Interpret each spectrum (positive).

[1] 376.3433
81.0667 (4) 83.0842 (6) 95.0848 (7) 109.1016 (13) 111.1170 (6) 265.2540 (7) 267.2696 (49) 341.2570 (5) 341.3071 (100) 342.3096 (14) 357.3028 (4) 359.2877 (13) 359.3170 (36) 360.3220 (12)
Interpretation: Likely the lipid MG 18:0 (C21H42O4, [M+NH4]+). Confidence 0.72. RT = 10.6 min.
Peaks: 95.0848 = C7H11+; 109.1016 = C8H13+; 111.1170 = C8H15+; 265.2540 = C18H33O+; 267.2696 = C18H35O+; 341.3071 = C21H41O3+; 359.3170 = C21H43O4+

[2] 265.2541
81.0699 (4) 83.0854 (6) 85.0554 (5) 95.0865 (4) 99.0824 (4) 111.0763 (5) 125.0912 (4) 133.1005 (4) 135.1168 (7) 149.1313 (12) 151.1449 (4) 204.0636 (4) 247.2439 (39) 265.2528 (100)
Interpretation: Likely formula C18H32O ([M+H]+, ion C18H33O+). Confidence 0.78. RT = 10.6 min.
Peaks: 81.0699 = C6H9+; 83.0854 = C6H11+; 95.0865 = C7H11+; 133.1005 = C10H13+; 135.1168 = C10H15+; 247.2439 = C18H31+; 265.2528 = precursor

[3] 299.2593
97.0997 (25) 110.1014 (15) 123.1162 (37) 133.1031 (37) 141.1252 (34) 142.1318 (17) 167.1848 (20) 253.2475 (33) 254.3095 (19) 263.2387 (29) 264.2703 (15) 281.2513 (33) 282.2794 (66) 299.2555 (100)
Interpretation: Precursor loses 2 H2O to 263.2387. RT = 10.6 min

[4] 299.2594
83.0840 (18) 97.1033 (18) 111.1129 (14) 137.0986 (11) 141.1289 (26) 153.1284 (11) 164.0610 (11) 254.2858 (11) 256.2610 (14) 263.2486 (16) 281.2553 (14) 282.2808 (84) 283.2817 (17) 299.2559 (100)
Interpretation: Low-mass fragments fit 153.1284 C10H17O+, 141.1289 C9H17O+. RT = 10.7 min

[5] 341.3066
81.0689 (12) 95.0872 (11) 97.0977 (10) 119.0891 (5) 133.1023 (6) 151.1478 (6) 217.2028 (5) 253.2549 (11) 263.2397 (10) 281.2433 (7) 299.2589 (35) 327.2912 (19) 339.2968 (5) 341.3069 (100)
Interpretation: Best ion formula, uncertain: C21H41O3+. Confidence 0.89. RT = 10.7 min.
Peaks: 81.0689 = C6H9+; 133.1023 = C10H13+; 151.1478 = C11H19+; 253.2549 = C17H33O+; 299.2589 = C18H35O3+; 327.2912 = C20H39O3+; 341.3069 = precursor
Possible structures for C21H40O3 [M+H]+ (probability): 0.05 propan-2-yl 8-(3-octyloxiran-2-yl)octanoate, CCCCCCCCC1OC1CCCCCCCC(=O)OC(C)C; 0.04 Glycidyl stearate, CCCCCCCCCCCCCCCCCC(=O)OCC1CO1; 0.03 propan-2-yl 2-pentadecyloxirane-2-carboxylate, CCCCCCCCCCCCCCCC1(C(=O)OC(C)C)CO1; 0.88 none of these

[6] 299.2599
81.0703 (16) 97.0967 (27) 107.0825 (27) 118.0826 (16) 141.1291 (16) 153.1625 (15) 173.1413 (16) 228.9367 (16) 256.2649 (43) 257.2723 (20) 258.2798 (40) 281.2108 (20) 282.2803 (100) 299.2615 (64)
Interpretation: Low-mass fragments fit 81.0703 C6H9+. RT = 10.7 min

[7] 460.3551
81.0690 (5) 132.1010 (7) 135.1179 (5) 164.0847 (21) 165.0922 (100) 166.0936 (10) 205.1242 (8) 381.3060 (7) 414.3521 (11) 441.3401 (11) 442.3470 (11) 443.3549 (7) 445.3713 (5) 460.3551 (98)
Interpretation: Candidate ion formulas, none certain: C27H46N3O3+ (73% of fragment height); C25H51NO4P+ (76% of fragment height). Top candidate: [M+H]+ of C27H45N3O3. Under C27H46N3O3+: fragment formulas: 442.3470 C27H44N3O2+, 205.1242 C13H17O2+, 165.0922 C10H13O2+, 135.1179 C10H15+, 132.1010 C6H14NO2+, 81.0690 C6H9+. RT = 10.7 min

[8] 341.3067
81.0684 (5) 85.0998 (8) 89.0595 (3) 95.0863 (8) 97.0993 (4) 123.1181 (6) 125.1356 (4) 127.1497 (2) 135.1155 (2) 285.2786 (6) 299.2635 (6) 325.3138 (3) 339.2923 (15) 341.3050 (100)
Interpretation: Best ion formula, uncertain: C21H41O3+. This scan alone may not settle the call. RT = 10.7 min

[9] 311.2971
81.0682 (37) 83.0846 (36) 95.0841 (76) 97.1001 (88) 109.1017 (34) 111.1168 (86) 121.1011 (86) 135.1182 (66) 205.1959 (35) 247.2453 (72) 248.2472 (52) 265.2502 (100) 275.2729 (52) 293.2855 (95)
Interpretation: Best ion formula, uncertain: C20H39O2+. RT = 10.7 min

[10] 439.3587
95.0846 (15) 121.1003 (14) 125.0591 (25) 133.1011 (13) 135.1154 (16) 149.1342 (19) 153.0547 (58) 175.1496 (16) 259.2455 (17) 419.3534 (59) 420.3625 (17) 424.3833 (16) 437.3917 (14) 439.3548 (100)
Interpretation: Best ion formula, uncertain: C30H47O2+. RT = 10.7 min

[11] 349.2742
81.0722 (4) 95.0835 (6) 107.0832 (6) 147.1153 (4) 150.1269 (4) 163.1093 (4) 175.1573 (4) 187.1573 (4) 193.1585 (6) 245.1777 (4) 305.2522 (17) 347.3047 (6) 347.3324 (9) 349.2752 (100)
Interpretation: Best ion formula, uncertain: C22H37O3+. This scan alone may not settle the call. RT = 10.7 min

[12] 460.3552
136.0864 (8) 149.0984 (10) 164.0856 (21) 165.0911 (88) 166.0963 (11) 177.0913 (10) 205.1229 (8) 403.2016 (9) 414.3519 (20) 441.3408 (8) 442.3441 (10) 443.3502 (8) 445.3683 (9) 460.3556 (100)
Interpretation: Candidate ion formulas, none certain: C27H46N3O3+ (59% of fragment height). Top candidate: [M+H]+ of C27H45N3O3. Under C27H46N3O3+: assigned ions: 442.3441 C27H44N3O2+, 414.3519 C26H44N3O+, 205.1229 C13H17O2+, 177.0913 C11H13O2+, 165.0911 C10H13O2+, 136.0864 C7H10N3+. Precursor loses H2O to 442.3441. RT = 10.7 min

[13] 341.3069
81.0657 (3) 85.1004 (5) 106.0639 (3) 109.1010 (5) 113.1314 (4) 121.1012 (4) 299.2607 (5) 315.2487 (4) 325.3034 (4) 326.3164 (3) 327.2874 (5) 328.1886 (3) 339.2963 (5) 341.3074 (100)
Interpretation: Best ion formula, uncertain: C21H41O3+. RT = 10.8 min

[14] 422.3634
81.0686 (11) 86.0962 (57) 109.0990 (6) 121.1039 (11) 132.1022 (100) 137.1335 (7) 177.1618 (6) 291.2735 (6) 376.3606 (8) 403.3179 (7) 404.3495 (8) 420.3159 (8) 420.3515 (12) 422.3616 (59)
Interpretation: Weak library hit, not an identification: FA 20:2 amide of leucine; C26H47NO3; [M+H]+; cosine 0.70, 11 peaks. Candidate ion formulas, none certain: C26H48NO3+ (39% of fragment height). Top candidate: [M+H]+ of C26H47NO3. Under C26H48NO3+: assigned ions: 376.3606 C25H46NO+, 137.1335 C10H17+, 132.1022 C6H14NO2+, 86.0962 C5H12N+. RT = 10.8 min

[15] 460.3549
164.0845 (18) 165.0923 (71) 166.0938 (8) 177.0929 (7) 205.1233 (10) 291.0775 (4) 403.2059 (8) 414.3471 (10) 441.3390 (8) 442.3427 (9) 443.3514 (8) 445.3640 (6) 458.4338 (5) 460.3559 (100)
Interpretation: Candidate ion formulas, none certain: C27H46N3O3+ (59% of fragment height); C25H51NO4P+ (58% of fragment height). Top candidate: [M+H]+ of C27H45N3O3. Under C27H46N3O3+: assigned ions: 442.3427 C27H44N3O2+, 414.3471 C26H44N3O+, 205.1233 C13H17O2+, 165.0923 C10H13O2+. Precursor loses H2O to 442.3427, CH2O2 to 414.3471. RT = 10.8 min

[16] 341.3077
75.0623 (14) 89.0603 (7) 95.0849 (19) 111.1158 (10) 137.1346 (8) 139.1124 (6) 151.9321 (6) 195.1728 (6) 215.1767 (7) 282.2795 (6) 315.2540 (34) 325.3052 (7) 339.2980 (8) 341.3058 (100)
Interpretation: Best ion formula, uncertain: C21H41O3+. This scan alone may not settle the call. RT = 10.8 min

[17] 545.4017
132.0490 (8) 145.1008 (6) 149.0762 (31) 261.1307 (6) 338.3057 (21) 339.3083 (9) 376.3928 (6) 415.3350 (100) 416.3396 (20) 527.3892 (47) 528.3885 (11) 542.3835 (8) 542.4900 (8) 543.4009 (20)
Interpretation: Likely formula C29H56N2O5S ([M+H]+, ion C29H57N2O5S+). Confidence 0.87. RT = 10.8 min.
Peaks: 132.0490 = C5H10NOS+; 145.1008 = C11H13+; 261.1307 = C16H21OS+; 338.3057 = C21H40NO2+; 376.3928 = C26H50N+; 527.3892 = C29H55N2O4S+
Possible structures for C29H56N2O5S [M+H]+ (probability): 0.17 CCCCCCCCCCCCCCCCCC(=O)SCCNC(=O)CCNC(=O)C(O)C(C)(C)CO (in silico); 0.83 none of these

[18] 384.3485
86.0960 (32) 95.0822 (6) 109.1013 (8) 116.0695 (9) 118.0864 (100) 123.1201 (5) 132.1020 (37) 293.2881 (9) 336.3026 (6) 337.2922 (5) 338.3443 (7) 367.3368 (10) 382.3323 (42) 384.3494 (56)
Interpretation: Tentatively N-Stearoyl valine, CCCCCCCCCCCCCCCCCC(=O)NC(C(=O)O)C(C)C or a related isomer (C23H45NO3, [M+H]+). Class: Carboxylic acids and derivatives. Confidence 0.50. RT = 10.8 min.
Peaks: 86.0960 = C5H12N+; 109.1013 = C8H13+; 118.0864 = C5H12NO2+; 132.1020 = C6H14NO2+; 338.3443 = C22H44NO+; 384.3494 = precursor

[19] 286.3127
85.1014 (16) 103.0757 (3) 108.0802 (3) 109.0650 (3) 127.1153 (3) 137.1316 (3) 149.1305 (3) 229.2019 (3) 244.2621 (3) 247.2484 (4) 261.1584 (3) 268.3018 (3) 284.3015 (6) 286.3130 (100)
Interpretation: Best ion formula, uncertain: C18H40NO+. This scan alone may not settle the call. RT = 10.8 min

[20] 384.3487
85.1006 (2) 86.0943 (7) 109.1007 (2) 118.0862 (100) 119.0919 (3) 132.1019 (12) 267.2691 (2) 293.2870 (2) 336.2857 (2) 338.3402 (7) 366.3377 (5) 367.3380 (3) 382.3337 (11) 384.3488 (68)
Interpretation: [M+H]+ of C23H45NO3; probably N-Stearoyl valine, CCCCCCCCCCCCCCCCCC(=O)NC(C(=O)O)C(C)C or a near isomer. Confidence 0.74. RT = 10.8 min.
Peaks: 118.0862 = C5H12NO2+; 132.1019 = C6H14NO2+; 338.3402 = C22H44NO+; 366.3377 = C23H44NO2+; 384.3488 = precursor
Possible structures for C23H45NO3 [M+H]+ (probability): 0.18 N-Stearoyl valine, CCCCCCCCCCCCCCCCCC(=O)NC(C(=O)O)C(C)C; 0.82 none of these

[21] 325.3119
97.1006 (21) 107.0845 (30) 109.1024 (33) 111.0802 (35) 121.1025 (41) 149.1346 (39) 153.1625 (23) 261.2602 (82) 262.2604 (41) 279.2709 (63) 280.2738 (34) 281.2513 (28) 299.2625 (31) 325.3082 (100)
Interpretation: Best ion formula, uncertain: C21H41O2+. RT = 10.8 min

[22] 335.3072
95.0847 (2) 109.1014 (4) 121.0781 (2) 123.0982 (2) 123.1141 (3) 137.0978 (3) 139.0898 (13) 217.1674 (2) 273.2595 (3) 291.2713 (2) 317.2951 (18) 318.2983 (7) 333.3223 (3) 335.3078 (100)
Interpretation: Best ion formula, uncertain: C21H39N2O+. RT = 10.8 min

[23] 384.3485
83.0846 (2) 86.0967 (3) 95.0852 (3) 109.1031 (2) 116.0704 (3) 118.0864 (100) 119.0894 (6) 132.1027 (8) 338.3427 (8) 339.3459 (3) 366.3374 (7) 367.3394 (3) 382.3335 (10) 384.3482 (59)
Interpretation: [M+H]+ of C23H45NO3; probably N-Stearoyl valine, CCCCCCCCCCCCCCCCCC(=O)NC(C(=O)O)C(C)C or a near isomer. Class: Carboxylic acids and derivatives. Confidence 0.75. RT = 10.8 min.
Peaks: 118.0864 = C5H12NO2+; 132.1027 = C6H14NO2+; 338.3427 = C22H44NO+; 366.3374 = C23H44NO2+; 384.3482 = precursor
Possible structures for C23H45NO3 [M+H]+ (probability): 0.19 N-Stearoyl valine, CCCCCCCCCCCCCCCCCC(=O)NC(C(=O)O)C(C)C; 0.81 none of these

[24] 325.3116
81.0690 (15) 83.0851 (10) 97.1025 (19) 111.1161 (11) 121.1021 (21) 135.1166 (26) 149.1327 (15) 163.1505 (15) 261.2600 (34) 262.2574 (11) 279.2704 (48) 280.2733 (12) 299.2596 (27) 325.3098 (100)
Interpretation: Likely the lipid FA 19:1 ethyl ester (C21H40O2, [M+H]+). Confidence 0.75. RT = 10.8 min.
Peaks: 81.0690 = C6H9+; 83.0851 = C6H11+; 97.1025 = C7H13+; 111.1161 = C8H15+; 121.1021 = C9H13+; 135.1166 = C10H15+; 149.1327 = C11H17+; 261.2600 = C19H33+; 279.2704 = C19H35O+; 325.3098 = precursor

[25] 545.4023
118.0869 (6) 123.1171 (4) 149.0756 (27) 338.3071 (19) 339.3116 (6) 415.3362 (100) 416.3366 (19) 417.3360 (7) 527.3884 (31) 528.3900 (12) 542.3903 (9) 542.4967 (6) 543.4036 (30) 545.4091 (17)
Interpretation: Likely formula C29H56N2O5S ([M+H]+, ion C29H57N2O5S+). Class: Fatty Acyls. Confidence 0.85. RT = 10.8 min.
Peaks: 118.0869 = C5H12NO2+; 123.1171 = C9H15+; 149.0756 = C5H13N2OS+; 338.3071 = C21H40NO2+; 415.3362 = C23H47N2O2S+; 527.3884 = C29H55N2O4S+
Possible structures for C29H56N2O5S [M+H]+ (probability): 0.17 CCCCCCCCCCCCCCCCCC(=O)SCCNC(=O)CCNC(=O)C(O)C(C)(C)CO (in silico); 0.83 none of these

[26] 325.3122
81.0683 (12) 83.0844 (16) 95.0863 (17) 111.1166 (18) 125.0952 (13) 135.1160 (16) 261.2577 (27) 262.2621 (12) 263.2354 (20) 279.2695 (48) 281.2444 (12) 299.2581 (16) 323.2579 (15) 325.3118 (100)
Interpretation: Likely the lipid FA 19:1 ethyl ester (C21H40O2, [M+H]+). RT = 10.9 min

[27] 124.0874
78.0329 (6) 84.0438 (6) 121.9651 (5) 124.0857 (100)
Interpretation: Best ion formula, uncertain: C6H10N3+. RT = 10.9 min

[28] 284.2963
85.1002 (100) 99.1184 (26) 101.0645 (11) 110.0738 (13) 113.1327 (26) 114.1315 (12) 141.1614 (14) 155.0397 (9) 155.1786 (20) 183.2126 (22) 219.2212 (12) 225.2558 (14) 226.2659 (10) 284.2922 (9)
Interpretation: Best ion formula, uncertain: C18H38NO+. This scan alone may not settle the call. Confidence 0.84. RT = 10.9 min.
Peaks: 85.1002 = C6H13+; 113.1327 = C8H17+; 155.1786 = C11H23+; 284.2922 = precursor

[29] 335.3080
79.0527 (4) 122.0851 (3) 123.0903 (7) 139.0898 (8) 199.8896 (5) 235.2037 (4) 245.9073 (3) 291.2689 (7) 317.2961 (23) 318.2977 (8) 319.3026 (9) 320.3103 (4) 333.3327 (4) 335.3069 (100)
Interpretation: Best ion formula, uncertain: C21H39N2O+. This scan alone may not settle the call. RT = 10.9 min

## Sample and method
Species: Mus musculus
Instrument: maXis
Antibiotics: none
Strain: C57Bl/6
Genotype: Cd8a knockout
Health: NASH, obesity, CD8KO
Extract: ethanol-water (9:1)
Material: feces
Method: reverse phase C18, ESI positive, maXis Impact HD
Treatment: high-fat diet
Time: 6 months
Study: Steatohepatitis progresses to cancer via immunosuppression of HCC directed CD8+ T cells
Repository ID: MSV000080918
